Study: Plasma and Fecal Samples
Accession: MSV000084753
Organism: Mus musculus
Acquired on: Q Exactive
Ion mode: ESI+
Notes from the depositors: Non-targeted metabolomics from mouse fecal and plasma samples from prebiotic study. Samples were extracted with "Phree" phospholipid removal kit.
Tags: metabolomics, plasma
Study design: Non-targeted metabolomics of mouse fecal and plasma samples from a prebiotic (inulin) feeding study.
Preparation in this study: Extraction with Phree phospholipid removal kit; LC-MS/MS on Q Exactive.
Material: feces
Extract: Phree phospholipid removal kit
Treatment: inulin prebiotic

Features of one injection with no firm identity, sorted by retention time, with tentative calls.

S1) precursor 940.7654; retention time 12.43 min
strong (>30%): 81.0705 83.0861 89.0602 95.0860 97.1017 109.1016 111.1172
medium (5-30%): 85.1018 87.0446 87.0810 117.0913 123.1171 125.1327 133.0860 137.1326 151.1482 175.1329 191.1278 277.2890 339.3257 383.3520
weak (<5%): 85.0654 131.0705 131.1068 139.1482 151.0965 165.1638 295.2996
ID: Best ion formula, uncertain: C51H106NO13+. This ion alone may not settle the call. Estimated probability 0.70.
Peak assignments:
  81.0705: C6H9+
  83.0861: C6H11+
  85.1018: C6H13+
  87.0446: C4H7O2+
  87.0810: C5H11O+
  95.0860: C7H11+
  97.1017: C7H13+
  109.1016: C8H13+
  111.1172: C8H15+
  117.0913: C6H13O2+
  123.1171: C9H15+
  125.1327: C9H17+
  137.1326: C10H17+
  151.0965: C6H15O4+
  151.1482: C11H19+
  165.1638: C12H21+
  175.1329: C9H19O3+
  191.1278: C9H19O4+
  277.2890: C20H37+
  295.2996: C20H39O+
  339.3257: C22H43O2+
  383.3520: C24H47O3+

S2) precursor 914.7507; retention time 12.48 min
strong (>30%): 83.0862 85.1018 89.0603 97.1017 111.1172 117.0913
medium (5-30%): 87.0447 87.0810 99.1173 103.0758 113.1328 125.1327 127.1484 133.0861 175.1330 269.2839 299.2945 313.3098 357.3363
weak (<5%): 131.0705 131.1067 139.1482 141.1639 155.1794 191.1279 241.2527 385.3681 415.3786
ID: C49H104NO13+; most likely C49H100O13 as [M+NH4]+. No structure assigned. Estimated probability 0.79.
Peak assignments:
  83.0862: C6H11+
  85.1018: C6H13+
  87.0447: C4H7O2+
  87.0810: C5H11O+
  97.1017: C7H13+
  99.1173: C7H15+
  103.0758: C5H11O2+
  111.1172: C8H15+
  113.1328: C8H17+
  117.0913: C6H13O2+
  125.1327: C9H17+
  127.1484: C9H19+
  131.1067: C7H15O2+
  141.1639: C10H21+
  175.1330: C9H19O3+
  241.2527: C16H33O+
  269.2839: C18H37O+
  299.2945: C19H39O2+
  313.3098: C20H41O2+
  357.3363: C22H45O3+

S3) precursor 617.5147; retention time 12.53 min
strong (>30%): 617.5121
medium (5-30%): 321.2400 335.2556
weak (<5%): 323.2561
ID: Best ion formula, uncertain: C37H70NaO5+.
Peak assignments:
  321.2400: C18H34NaO3+
  323.2561: C18H36NaO3+
  335.2556: C19H36NaO3+
  617.5121: C37H70NaO5+ (precursor)
